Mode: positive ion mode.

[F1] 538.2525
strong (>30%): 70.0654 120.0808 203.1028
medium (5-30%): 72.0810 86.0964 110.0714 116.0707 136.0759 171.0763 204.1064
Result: Ion C24H36N5O9+, likely [M+H]+ of C24H35N5O9; structure open. tR 116 s.
Possible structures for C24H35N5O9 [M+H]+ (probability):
  CC(O)C(NC(=O)C(N)CO)C(=O)NC(Cc1ccccc1)C(=O)N1CCCC1C(=O)NC(CO)C(=O)O (in silico) 0.11
  something else 0.89
Annotated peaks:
  m/z 70.0654 C4H8N+
  m/z 72.0810 C4H10N+
  m/z 86.0964 C5H12N+
  m/z 110.0714 C5H8N3+
  m/z 116.0707 C5H10NO2+
  m/z 120.0808 C8H10N+
  m/z 136.0759 C8H10NO+
  m/z 171.0763 C7H11N2O3+
  m/z 203.1028 C8H15N2O4+

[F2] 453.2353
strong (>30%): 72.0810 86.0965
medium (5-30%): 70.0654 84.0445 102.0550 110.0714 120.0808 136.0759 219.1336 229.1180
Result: Fragments with one fitting formula: 136.0759 C8H10NO+, 120.0808 C8H10N+, 102.0550 C4H8NO2+, 86.0965 C5H12N+, 84.0445 C4H6NO+, 72.0810 C4H10N+, 70.0654 C4H8N+. Commonly read as 136.0759 (tyrosine immonium), 120.0808 (phenylalanine immonium), 86.0965 (leucine or isoleucine immonium), though other structures fit. tR 125 s.

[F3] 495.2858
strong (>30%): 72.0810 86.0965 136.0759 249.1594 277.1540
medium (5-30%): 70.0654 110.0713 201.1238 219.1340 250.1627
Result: Fragments with one fitting formula: 136.0759 C8H10NO+, 86.0965 C5H12N+, 72.0810 C4H10N+, 70.0654 C4H8N+. Commonly read as 136.0759 (tyrosine immonium), 86.0965 (leucine or isoleucine immonium), though other structures fit. tR 127 s.

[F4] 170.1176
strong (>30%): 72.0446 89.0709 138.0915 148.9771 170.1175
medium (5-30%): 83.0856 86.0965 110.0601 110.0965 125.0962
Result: Ion formula probably C9H16NO2+. tR 134 s.
Annotated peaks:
  m/z 72.0446 C3H6NO+ (C6H10O lost)
  m/z 83.0856 C6H11+ (C3H5NO2 lost)
  m/z 86.0965 C5H12N+ (C4H4O2 lost)
  m/z 110.0601 C6H8NO+ (C3H8O lost)
  m/z 110.0965 C7H12N+ (C2H4O2 lost)
  m/z 125.0962 C8H13O+ (CH3NO lost)
  m/z 138.0915 C8H12NO+ (CH4O lost)
  m/z 170.1175 C9H16NO2+ precursor

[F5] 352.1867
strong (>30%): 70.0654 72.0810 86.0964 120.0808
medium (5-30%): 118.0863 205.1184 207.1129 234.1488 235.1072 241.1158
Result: Ion C17H26N3O5+, likely [M+H]+ of C17H25N3O5; structure open. A better scan would help confirm this. tR 137 s.
Annotated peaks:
  m/z 70.0654 C4H8N+
  m/z 72.0810 C4H10N+
  m/z 86.0964 C5H12N+
  m/z 118.0863 C5H12NO2+
  m/z 120.0808 C8H10N+
  m/z 205.1184 C8H17N2O4+
  m/z 207.1129 C11H15N2O2+
  m/z 234.1488 C14H20NO2+
  m/z 235.1072 C12H15N2O3+

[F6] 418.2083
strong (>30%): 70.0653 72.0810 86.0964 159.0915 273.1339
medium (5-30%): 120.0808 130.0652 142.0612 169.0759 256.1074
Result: [M+H]+ of C20H27N5O5; probably CC(C)C(NC(=O)C(Cc1c[nH]c2ccccc12)NC(=O)C(N)CC(N)=O)C(=O)O or a near isomer. tR 139 s.
Possible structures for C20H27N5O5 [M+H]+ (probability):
  CC(C)C(NC(=O)C(Cc1c[nH]c2ccccc12)NC(=O)C(N)CC(N)=O)C(=O)O 0.71
  something else 0.29
Annotated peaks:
  m/z 70.0653 C4H8N+
  m/z 72.0810 C4H10N+
  m/z 86.0964 C5H12N+
  m/z 120.0808 C8H10N+
  m/z 130.0652 C9H8N+
  m/z 142.0612 C5H8N3O2+
  m/z 159.0915 C10H11N2+
  m/z 169.0759 C11H9N2+
  m/z 256.1074 C14H14N3O2+
  m/z 273.1339 C14H17N4O2+

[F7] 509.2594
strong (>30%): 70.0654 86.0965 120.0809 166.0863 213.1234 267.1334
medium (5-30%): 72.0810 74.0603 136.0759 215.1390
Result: Ion formula probably C24H37N4O8+. tR 140 s.
Annotated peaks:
  m/z 70.0654 C4H8N+
  m/z 72.0810 C4H10N+
  m/z 74.0603 C3H8NO+
  m/z 86.0965 C5H12N+
  m/z 120.0809 C8H10N+
  m/z 136.0759 C8H10NO+
  m/z 166.0863 C9H12NO2+
  m/z 213.1234 C10H17N2O3+
  m/z 215.1390 C10H19N2O3+
  m/z 267.1334 C13H19N2O4+

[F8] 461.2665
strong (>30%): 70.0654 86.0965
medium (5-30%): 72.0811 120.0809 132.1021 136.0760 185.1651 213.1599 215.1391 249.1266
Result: Fragments with one fitting formula: 136.0760 C8H10NO+, 132.1021 C6H14NO2+, 120.0809 C8H10N+, 86.0965 C5H12N+, 72.0811 C4H10N+, 70.0654 C4H8N+. Commonly read as 86.0965 (leucine or isoleucine immonium), 70.0654 (proline immonium), though other structures fit. tR 145 s.

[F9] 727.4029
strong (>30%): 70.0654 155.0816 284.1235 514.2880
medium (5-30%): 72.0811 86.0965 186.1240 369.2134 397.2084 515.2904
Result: Ion formula probably C32H55N8O11+. tR 145 s.
Annotated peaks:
  m/z 70.0654 C4H8N+
  m/z 72.0811 C4H10N+
  m/z 86.0965 C5H12N+
  m/z 155.0816 C7H11N2O2+
  m/z 186.1240 C8H16N3O2+
  m/z 284.1235 C12H18N3O5+
  m/z 514.2880 C23H40N5O8+

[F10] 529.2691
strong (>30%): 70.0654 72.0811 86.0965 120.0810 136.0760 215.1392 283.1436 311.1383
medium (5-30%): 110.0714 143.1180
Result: Fragments with one fitting formula: 136.0760 C8H10NO+, 120.0810 C8H10N+, 86.0965 C5H12N+, 72.0811 C4H10N+, 70.0654 C4H8N+. Commonly read as 136.0760 (tyrosine immonium), 120.0810 (phenylalanine immonium), 86.0965 (leucine or isoleucine immonium), though other structures fit. tR 152 s.

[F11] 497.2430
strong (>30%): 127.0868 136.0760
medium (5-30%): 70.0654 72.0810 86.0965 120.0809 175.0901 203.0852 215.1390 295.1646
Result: Ion C23H37N4O6S+, likely [M+H]+ of C23H36N4O6S; structure open. tR 155 s.
Annotated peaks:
  m/z 70.0654 C4H8N+
  m/z 72.0810 C4H10N+
  m/z 86.0965 C5H12N+
  m/z 120.0809 C8H10N+
  m/z 127.0868 C6H11N2O+
  m/z 136.0760 C8H10NO+
  m/z 175.0901 C7H15N2OS+
  m/z 215.1390 C10H19N2O3+
  m/z 295.1646 C15H23N2O4+

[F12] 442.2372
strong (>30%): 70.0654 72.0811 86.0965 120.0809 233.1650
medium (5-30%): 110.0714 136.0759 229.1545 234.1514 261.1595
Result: Fragments with one fitting formula: 136.0759 C8H10NO+, 120.0809 C8H10N+, 86.0965 C5H12N+, 72.0811 C4H10N+, 70.0654 C4H8N+. Commonly read as 120.0809 (phenylalanine immonium), 70.0654 (proline immonium), though other structures fit. Formula candidates: C21H36N3O5S+ (94% of fragment height). tR 159 s.

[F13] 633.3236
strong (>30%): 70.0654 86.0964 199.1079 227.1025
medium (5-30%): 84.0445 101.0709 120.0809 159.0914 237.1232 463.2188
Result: [M+H]+ of C30H44N6O9; a weak lead is CC(N)C(=O)NC(C(=O)N1CCCC1C(=O)NC(Cc1ccccc1)C(=O)NC(C)C(=O)NC(CCC(=O)O)C(=O)O)C(C)C or something close to it. Class: Polypeptides. tR 163 s.
Annotated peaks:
  m/z 70.0654 C4H8N+
  m/z 84.0445 C4H6NO+
  m/z 86.0964 C5H12N+
  m/z 101.0709 C4H9N2O+
  m/z 120.0809 C8H10N+
  m/z 159.0914 C10H11N2+
  m/z 199.1079 C9H15N2O3+
  m/z 227.1025 C10H15N2O4+
  m/z 237.1232 C12H17N2O3+
  m/z 463.2188 C22H31N4O7+

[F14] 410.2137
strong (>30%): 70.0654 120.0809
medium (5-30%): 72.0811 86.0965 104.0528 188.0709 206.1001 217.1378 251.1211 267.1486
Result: [M+H]+ of C20H31N3O4S; a weak lead is Met-Leu-Phe acetate salt, CSCCC(N)C(=O)NC(CC(C)C)C(=O)NC(Cc1ccccc1)C(=O)O or something close to it. Class: Polypeptides. tR 171 s.
Annotated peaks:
  m/z 70.0654 C4H8N+
  m/z 72.0811 C4H10N+
  m/z 86.0965 C5H12N+
  m/z 104.0528 C4H10NS+
  m/z 120.0809 C8H10N+
  m/z 188.0709 C11H10NO2+
  m/z 206.1001 C12H16NS+
  m/z 217.1378 C10H21N2OS+
  m/z 251.1211 C13H19N2OS+
  m/z 267.1486 C17H19N2O+

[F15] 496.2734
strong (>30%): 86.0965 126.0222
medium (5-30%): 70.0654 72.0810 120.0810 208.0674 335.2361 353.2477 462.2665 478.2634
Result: [M+H-H2O]+ of C26H43NO7S; a weak lead is CC(CCC(=O)NCCS(=O)(=O)O)C1CCC2C3C(O)CC4CC(=O)CCC4(C)C3CC(O)C12C or something close to it. Class: Steroids and steroid derivatives. A better scan would help confirm this. tR 178 s.
Possible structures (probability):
  CC(CCC(=O)NCCS(=O)(=O)O)C1CCC2C3CCC4CC(=O)CCC4(C)C3=CC(O)C12C as [M+H]+ (in silico) 0.09
  CC(CCC(=O)NCCS(=O)(=O)O)C1CCC2C3C(O)CC4CC(=O)CCC4(C)C3CC(O)C12C as [M+H-H2O]+ 0.08
  something else 0.83
Annotated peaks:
  m/z 70.0654 C4H8N+
  m/z 72.0810 C4H10N+
  m/z 86.0965 C5H12N+
  m/z 120.0810 C8H10N+
  m/z 126.0222 C2H8NO3S+
  m/z 335.2361 C24H31O+
  m/z 353.2477 C24H33O2+
  m/z 478.2634 C26H40NO5S+ (H2O lost)

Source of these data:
Organism: Mus musculus
Acquired on: Q-Exactive
Study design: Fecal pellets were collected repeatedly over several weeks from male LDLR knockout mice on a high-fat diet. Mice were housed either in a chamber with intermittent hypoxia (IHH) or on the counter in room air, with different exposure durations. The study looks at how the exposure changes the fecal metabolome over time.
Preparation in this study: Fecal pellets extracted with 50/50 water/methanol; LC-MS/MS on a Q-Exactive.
Run details: cage: 2; extract: 50/50 water/methanol; material: feces; treatment: intermittent hypoxia (IHH); genotype: LDLR knockout; medium: high-fat diet; latitude and longitude as deposited: 32.84 N, 117.26 W; dose: 8 weeks; setting: In chamber; time: collection 3
Dataset: Mouse Fecal Metabolites
MassIVE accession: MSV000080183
